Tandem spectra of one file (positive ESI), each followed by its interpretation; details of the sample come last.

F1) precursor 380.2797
Large (> 25 %): 195.123; 89.060; 133.086; 85.101 [C6H13+] | Small (≤ 25 %): 133.101 [C10H13+]; 103.075 [C5H11O2+]; 243.232 [C15H31O2+]; 363.311; 177.112; 107.070 [C4H11O3+]; 151.097 [C6H15O4+]; 87.081 [C5H11O+]; 105.070 [C8H9+]; 149.096 [C10H13O+]; 91.054 [C7H7+]; 93.070 [C7H9+]; 119.086 [C9H11+]; 131.086 [C10H11+]; 83.086 [C6H11+]; 81.070 [C6H9+]; 117.070 [C9H9+]; 79.055 [C6H7+]; 331.227 [C21H31O3+ loss of CH7NO]; 147.117 [C11H15+]; 145.101 [C11H13+]; 141.164; 161.097; 107.086; 95.086; 185.190; 109.101; 169.101; 183.117; 171.117; 157.102; 99.117
What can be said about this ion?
C22H38NO4+; most likely C22H34O4 as [M+NH4]+. No structure assigned. (p = 0.84). Retention 10.7 min.

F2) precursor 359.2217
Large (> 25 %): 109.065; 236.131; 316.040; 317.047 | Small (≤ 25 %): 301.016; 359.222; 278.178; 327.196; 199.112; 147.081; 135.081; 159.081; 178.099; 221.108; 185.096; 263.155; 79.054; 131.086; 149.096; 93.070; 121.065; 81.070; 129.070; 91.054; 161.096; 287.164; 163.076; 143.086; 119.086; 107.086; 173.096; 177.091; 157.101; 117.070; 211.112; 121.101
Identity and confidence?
C22H31O4+; most likely C22H30O4 as [M+H]+. No structure assigned. Some main peaks are unassigned, so the spectrum may be mixed. Retention 10.7 min.

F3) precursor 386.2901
Large (> 25 %): 305.212 [C19H29O3+ loss of C2H11NO2] | Small (≤ 25 %): 149.096 [C10H13O+]; 93.070 [C7H9+]; 121.101 [C9H13+]; 95.086 [C7H11+]; 107.086 [C8H11+]; 337.239; 79.055 [C6H7+]; 345.086; 81.070 [C6H9+]; 109.101 [C8H13+]; 131.086 [C10H11+]; 109.065 [C7H9O+]; 91.054 [C7H7+]; 119.086 [C9H11+]; 137.096 [C9H13O+]; 163.112 [C11H15O+]; 139.112 [C9H15O+]; 105.070 [C8H9+]; 239.164 [C14H23O3+]; 133.101 [C10H13+]; 217.144; 135.081; 181.123; 145.101; 159.117; 177.126; 95.049; 121.065; 97.065; 299.202; 85.065; 157.101; 167.107; 187.111; 177.091
Identity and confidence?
Best ion formula, uncertain: C21H40NO5+. (p = 0.72). Retention 10.8 min.

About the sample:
Source given for the study: Ocean Environmental Samples
Mass spectrometer: Q Exactive
Sample: method: Q Exactive
Project: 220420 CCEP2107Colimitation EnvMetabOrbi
